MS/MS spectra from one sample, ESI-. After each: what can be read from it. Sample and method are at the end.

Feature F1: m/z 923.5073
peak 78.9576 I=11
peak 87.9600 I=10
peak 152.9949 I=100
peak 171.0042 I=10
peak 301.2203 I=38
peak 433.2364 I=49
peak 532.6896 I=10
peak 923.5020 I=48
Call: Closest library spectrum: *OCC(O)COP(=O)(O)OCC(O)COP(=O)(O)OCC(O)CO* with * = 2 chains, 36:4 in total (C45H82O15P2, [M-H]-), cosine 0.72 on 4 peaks; too weak to name it. Retention time: 299 s. Energy setting: 25.

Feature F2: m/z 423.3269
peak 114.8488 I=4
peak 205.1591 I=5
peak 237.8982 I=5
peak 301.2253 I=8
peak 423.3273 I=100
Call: Ion C29H43O2-, likely [M-H]- of C29H44O2; structure open. Retention time: 300 s. Energy setting: 25.

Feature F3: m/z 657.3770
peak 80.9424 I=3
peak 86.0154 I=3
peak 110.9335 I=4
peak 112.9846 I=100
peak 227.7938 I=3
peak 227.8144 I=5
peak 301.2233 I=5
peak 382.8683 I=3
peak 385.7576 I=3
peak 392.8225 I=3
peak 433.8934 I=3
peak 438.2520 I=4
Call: Tentative composition C31H58N2NaO9S-. Another ion of the same compound would help confirm this. (p = 0.77). Retention time: 300 s. Energy setting: 25.
Assigned peaks: 438.2520: C20H40NO7S-; 112.9846: C2H2NaO4-

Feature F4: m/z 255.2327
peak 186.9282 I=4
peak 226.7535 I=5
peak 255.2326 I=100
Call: Reads as inorganic or metal-containing ion. A better scan would help confirm this. (p = 0.78). Retention time: 295 s. Energy setting: 25.

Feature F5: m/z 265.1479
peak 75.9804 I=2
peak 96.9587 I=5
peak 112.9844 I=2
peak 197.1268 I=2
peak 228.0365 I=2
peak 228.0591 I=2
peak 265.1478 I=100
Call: Ion formula C12H25O4S-; adduct and structure open. A better scan would help confirm this. Retention time: 294 s. Energy setting: 25.

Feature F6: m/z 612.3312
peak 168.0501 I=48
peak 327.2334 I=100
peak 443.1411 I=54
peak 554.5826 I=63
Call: Tentatively the lipid LPC 22:6 (C30H50NO7P, [M+HCOO]-). Retention time: 299 s. Energy setting: 25.

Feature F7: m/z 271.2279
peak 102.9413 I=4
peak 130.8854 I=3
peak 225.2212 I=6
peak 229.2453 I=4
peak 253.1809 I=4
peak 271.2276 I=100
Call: Ion formula C16H31O3-; adduct and structure open. Retention time: 297 s. Energy setting: 25.

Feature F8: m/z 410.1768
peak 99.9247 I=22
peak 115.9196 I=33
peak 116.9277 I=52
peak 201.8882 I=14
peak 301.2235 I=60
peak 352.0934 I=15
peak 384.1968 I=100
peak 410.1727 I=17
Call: Reads as iron adduct ion (FeC17H37NO4Cl-). (p = 0.70). Retention time: 298 s. Energy setting: 25.

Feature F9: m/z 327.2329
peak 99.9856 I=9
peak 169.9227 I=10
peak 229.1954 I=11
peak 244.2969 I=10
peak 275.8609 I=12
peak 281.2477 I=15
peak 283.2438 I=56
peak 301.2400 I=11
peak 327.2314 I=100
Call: Ion formula C22H31O2-; adduct and structure open. May be an in-source fragment. Retention time: 295 s. Energy setting: 25.

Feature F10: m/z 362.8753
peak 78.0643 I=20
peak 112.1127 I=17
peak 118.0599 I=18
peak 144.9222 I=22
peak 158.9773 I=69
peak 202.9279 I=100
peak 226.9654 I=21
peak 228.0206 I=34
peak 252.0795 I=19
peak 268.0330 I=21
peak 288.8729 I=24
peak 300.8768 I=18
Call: Reads as inorganic or metal-containing ion. A better scan would help confirm this. (p = 0.78). Retention time: 295 s. Energy setting: 25.

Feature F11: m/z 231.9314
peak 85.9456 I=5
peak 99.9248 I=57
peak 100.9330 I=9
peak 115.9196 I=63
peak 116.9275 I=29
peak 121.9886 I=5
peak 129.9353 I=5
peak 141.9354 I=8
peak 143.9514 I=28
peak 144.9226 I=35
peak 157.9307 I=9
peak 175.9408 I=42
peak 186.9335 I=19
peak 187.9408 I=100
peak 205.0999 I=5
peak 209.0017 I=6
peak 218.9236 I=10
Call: Reads as inorganic or metal-containing ion. (p = 0.80). Retention time: 294 s. Energy setting: 25.

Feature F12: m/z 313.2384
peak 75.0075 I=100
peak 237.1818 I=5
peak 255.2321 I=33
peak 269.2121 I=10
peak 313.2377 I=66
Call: Ion C18H33O4-, likely [M-H]- of C18H34O4; structure open. Retention time: 297 s. Energy setting: 25.

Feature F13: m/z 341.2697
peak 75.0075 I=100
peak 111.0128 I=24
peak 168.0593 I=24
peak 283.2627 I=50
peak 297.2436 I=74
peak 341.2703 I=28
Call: Tentative composition C20H37O4-. A better scan would help confirm this. Retention time: 298 s. Energy setting: 25.

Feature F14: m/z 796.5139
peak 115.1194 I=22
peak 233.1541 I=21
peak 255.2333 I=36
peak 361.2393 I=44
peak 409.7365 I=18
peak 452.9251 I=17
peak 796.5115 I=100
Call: Likely the lipid PS 37:4 (C43H76NO10P, [M-H]-). (p = 0.72). Retention time: 300 s. Energy setting: 25.
Assigned peaks: 796.5115: C43H75NO10P- precursor; 255.2333: C16H31O2-; 233.1541: C15H21O2-

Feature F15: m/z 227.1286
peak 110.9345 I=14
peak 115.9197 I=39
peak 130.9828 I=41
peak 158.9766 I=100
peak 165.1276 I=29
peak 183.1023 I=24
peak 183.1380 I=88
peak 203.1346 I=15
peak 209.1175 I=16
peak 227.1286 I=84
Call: Ion formula C12H19O4-; adduct and structure open. The spectrum may be mixed. Retention time: 299 s. Energy setting: 25.

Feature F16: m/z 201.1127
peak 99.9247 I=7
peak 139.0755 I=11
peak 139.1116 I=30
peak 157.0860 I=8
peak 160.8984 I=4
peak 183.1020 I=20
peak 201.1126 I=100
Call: Tentative composition C10H17O4-. A better scan would help confirm this. Retention time: 293 s. Energy setting: 25.

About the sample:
Source: Mus musculus
Mass spectrometer: Thermo Q Exactive Plus Orbitrap
Study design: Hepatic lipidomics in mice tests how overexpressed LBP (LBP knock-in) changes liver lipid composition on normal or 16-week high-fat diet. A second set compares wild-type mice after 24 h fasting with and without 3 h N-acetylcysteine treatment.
This injection: time: 3 h NAC; material: liver; genotype: wild type; method: negative mode, reversed phase C18; treatment: 24 h fasting then N-acetylcysteine
Project: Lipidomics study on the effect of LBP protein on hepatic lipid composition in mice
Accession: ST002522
